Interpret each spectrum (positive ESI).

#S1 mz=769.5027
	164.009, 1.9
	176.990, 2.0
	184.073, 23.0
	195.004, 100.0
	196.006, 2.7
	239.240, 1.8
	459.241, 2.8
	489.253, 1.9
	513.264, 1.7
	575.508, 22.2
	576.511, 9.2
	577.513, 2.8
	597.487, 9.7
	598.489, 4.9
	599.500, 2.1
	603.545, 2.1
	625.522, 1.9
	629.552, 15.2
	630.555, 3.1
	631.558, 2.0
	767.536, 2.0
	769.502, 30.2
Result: Ion C40H75NaO10P+, likely [M+Na]+ of C40H75O10P; structure open. Class: Glycerophospholipids. Retention 9.9 min.
Assigned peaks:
- 184.073 C9H12O4+•
- 195.004 C3H9NaO6P+
- 629.552 C39H74NaO4+
- 769.502 C40H75NaO10P+ (precursor)

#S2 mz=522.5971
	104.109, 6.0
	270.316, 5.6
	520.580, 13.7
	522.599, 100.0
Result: Ion formula C36H76N+; adduct and structure open. Retention 8.8 min.

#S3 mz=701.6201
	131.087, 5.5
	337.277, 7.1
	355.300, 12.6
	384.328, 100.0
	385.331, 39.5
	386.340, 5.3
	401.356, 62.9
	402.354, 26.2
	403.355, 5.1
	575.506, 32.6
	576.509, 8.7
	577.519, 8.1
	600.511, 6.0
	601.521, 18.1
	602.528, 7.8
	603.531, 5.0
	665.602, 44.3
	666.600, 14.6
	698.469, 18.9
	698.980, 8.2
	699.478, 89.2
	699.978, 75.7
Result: Best ion formula, uncertain: C44H81N2O4+. Retention 9.7 min.

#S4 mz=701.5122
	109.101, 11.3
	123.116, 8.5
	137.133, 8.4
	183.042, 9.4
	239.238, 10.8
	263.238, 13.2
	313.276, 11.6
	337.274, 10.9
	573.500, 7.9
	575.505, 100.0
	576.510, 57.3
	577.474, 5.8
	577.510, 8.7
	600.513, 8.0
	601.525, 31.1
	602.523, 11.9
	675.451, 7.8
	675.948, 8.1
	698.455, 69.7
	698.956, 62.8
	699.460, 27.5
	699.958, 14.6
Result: Ion C39H74O8P+, likely [M+H]+ of C39H73O8P; structure open. Retention 10.0 min.

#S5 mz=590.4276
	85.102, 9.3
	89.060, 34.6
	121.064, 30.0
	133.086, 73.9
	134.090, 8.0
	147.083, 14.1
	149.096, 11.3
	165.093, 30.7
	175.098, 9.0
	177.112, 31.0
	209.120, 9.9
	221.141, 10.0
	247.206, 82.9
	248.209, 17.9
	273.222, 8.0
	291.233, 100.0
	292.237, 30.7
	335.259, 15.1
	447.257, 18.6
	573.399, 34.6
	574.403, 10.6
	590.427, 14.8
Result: [M+NH4]+ of C31H56O9; a weak lead is CCCCCCCCCc1ccc(OCCOCCOCCOCCOCCOCCOCCOCCO)cc1 or something close to it. Class: Benzene and substituted derivatives. Retention 7.7 min.
Assigned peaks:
- 85.102 C6H13+
- 121.064 C8H9O+
- 149.096 C10H13O+
- 175.098 C8H15O4+
- 247.206 C17H27O+
- 273.222 C19H29O+
- 291.233 C19H31O2+
- 447.257 C22H39O9+
- 573.399 C31H57O9+ (loss of NH3)
- 590.427 C31H60NO9+ (precursor)
Possible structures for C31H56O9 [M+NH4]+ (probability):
- CCCCCCC(C)(C)c1ccc(OCCOCCOCCOCCOCCOCCOCCOCCO)cc1, p=0.19
- CCCCCCCCCc1ccc(OCCOCCOCCOCCOCCOCCOCCOCCO)cc1, p=0.19
- other, p=0.62

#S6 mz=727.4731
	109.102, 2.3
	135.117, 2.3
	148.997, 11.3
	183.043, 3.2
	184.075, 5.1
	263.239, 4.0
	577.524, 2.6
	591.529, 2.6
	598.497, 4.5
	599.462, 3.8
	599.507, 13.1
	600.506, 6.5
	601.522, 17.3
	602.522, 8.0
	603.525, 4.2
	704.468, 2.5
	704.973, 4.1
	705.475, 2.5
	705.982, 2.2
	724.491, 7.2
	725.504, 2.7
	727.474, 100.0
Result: By mass alone: 135.117 C10H15+, 109.102 C8H13+. No confident formula. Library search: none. Retention 10.1 min.

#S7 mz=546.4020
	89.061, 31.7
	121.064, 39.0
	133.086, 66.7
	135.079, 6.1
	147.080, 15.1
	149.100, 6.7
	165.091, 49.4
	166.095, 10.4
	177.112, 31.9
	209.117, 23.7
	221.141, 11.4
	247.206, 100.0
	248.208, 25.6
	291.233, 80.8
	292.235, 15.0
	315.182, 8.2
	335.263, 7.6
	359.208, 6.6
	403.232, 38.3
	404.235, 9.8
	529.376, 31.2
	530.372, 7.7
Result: [M+NH4]+ of C29H52O8; a weak lead is CCCCCCCCCc1ccc(OCCOCCOCCOCCOCCOCCOCCO)cc1 or something close to it. Class: Benzene and substituted derivatives. Retention 7.7 min.
Assigned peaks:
- 121.064 C8H9O+
- 135.079 C9H11O+
- 147.080 C10H11O+
- 165.091 C10H13O2+
- 209.117 C12H17O3+
- 247.206 C17H27O+
- 291.233 C19H31O2+
- 315.182 C16H27O6+
- 359.208 C18H31O7+
- 403.232 C20H35O8+
- 529.376 C29H53O8+ (loss of NH3)
- 530.372 C28H52NO8+ (loss of CH4)
Possible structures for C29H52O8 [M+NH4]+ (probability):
- CCCCCCCCCc1ccc(OCCOCCOCCOCCOCCOCCOCCO)cc1, p=0.22
- CCCCCCC(C)(C)c1ccc(OCCOCCOCCOCCOCCOCCOCCO)cc1, p=0.18
- other, p=0.60

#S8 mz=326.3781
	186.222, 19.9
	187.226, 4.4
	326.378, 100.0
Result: [M]+ of C22H48N: Didecyl-dimethylammonium, CCCCCCCCCC[N+](C)(C)CCCCCCCCCC, or an isomer much like it. Class: Organonitrogen compounds. Retention 8.0 min.
Assigned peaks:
- 186.222 C12H28N+
- 326.378 C22H48N+ (precursor)
Possible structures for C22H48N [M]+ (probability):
- Didecyl-dimethylammonium, CCCCCCCCCC[N+](C)(C)CCCCCCCCCC, p=0.96
- other, p=0.04

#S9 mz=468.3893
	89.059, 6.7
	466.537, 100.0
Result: Best ion formula, uncertain: C24H54NO7+. Much of the strong signal is not assigned to this ion. Retention 7.8 min.

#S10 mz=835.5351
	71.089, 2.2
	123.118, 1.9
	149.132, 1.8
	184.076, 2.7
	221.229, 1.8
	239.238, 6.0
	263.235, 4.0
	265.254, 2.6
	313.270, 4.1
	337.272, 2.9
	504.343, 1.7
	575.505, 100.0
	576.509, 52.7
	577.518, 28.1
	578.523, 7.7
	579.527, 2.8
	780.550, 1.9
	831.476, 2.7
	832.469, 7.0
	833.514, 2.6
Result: Tentatively the lipid PI 34:2 (C43H79O13P, [M+H]+). Retention 8.0 min.
Assigned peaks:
- 239.238 C16H31O+
- 263.235 C18H31O+
- 575.505 C37H67O4+
- 576.509 C37H68O4+•
- 577.518 C37H69O4+

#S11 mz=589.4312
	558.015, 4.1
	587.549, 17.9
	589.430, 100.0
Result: Best ion formula, uncertain: C30H62NaO9+. Another ion of the same compound would help confirm this. Retention 8.5 min.

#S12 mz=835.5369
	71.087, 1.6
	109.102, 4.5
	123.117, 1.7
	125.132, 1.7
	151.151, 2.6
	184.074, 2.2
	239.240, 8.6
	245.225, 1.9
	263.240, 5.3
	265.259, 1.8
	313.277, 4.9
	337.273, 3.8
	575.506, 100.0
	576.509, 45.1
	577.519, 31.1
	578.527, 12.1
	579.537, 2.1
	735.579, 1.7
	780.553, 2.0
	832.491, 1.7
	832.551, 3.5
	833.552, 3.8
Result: Tentatively the lipid PI 34:2 (C43H79O13P, [M+H]+). Retention 8.8 min.
Assigned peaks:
- 109.102 C8H13+
- 575.506 C37H67O4+
- 577.519 C37H69O4+

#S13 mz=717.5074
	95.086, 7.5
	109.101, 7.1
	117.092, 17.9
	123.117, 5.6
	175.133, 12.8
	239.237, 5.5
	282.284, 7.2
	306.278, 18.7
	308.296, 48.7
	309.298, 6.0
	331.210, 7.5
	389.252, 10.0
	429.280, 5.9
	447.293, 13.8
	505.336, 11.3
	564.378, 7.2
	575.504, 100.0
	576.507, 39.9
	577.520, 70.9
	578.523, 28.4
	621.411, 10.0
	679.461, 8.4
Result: Best ion formula, uncertain: C39H74O9P+. This scan alone may not settle the call. Retention 9.7 min.
Assigned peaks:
- 95.086 C7H11+
- 109.101 C8H13+
- 117.092 C6H13O2+
- 123.117 C9H15+
- 175.133 C9H19O3+
- 239.237 C16H31O+
- 331.210 C17H31O6+
- 575.504 C37H67O4+
- 577.520 C37H69O4+
- 621.411 C32H62O9P+ (loss of C7H12)
Possible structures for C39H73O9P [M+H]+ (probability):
- Phosphatidyl ethanol, CCCCCCC=CCCCCCCCC(=O)OC(COC(=O)CCCCCCCC=CCCCCCCCC)COP(=O)(O)OCCO, p=0.19
- CCCCCCC=CCCCCCCCCCC(=O)OC(COC(=O)CCCCCCCC=CCCCCCC)COP(=O)(O)OCCO, p=0.17
- other, p=0.64

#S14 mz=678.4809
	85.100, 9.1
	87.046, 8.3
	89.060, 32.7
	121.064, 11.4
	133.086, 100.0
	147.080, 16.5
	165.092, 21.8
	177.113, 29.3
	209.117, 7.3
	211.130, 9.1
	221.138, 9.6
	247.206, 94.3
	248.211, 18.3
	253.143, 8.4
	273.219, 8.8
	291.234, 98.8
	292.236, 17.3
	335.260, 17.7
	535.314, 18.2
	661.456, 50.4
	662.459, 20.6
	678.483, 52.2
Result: [M+NH4]+ of C35H64O11; a weak lead is CCCCCCCCCc1ccc(OCCOCCOCCOCCOCCOCCOCCOCCOCCOCCO)cc1 or something close to it. Retention 7.7 min.
Assigned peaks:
- 85.100 C6H13+
- 89.060 C4H9O2+
- 133.086 C6H13O3+
- 147.080 C10H11O+
- 165.092 C10H13O2+
- 177.113 C8H17O4+
- 209.117 C12H17O3+
- 221.138 C10H21O5+
- 247.206 C17H27O+
- 253.143 C14H21O4+
- 291.234 C19H31O2+
- 335.260 C21H35O3+
- 535.314 C26H47O11+
- 661.456 C35H65O11+ (loss of NH3)
- 678.483 C35H68NO11+ (precursor)
Possible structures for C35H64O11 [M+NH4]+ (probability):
- CCCCCCCCCc1ccc(OCCOCCOCCOCCOCCOCCOCCOCCOCCOCCO)cc1, p=0.27
- CCCCCCC(C)(C)c1ccc(OCCOCCOCCOCCOCCOCCOCCOCCOCCOCCO)cc1, p=0.16
- CC(C)CC(C)CC(C)c1ccc(OCCOCCOCCOCCOCCOCCOCCOCCOCCOCCO)cc1, p=0.04
- other, p=0.53

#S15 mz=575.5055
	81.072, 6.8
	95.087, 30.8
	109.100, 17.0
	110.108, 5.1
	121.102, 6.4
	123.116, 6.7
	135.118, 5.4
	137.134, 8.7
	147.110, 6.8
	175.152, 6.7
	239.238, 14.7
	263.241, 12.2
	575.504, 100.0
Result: Best ion formula, uncertain: C37H67O4+. Retention 9.9 min.
Assigned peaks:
- 95.087 C7H11+
- 109.100 C8H13+
- 121.102 C9H13+
- 123.116 C9H15+
- 135.118 C10H15+
- 239.238 C16H31O+
- 575.504 C37H67O4+ (precursor)

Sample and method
Source given for the study: food metagenome
Acquired on: maXis
Method: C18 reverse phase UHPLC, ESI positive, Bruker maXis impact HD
Extract: ethanol-water (19:1)
Food category: food_source_complex
Material: Pizza_cheese_from_restaurant_or_fast_food_NS_as_to_type_of_crust
Setting: solid material, frozen
Title: GFOP - Food - Beverage - Data set 1
Accession: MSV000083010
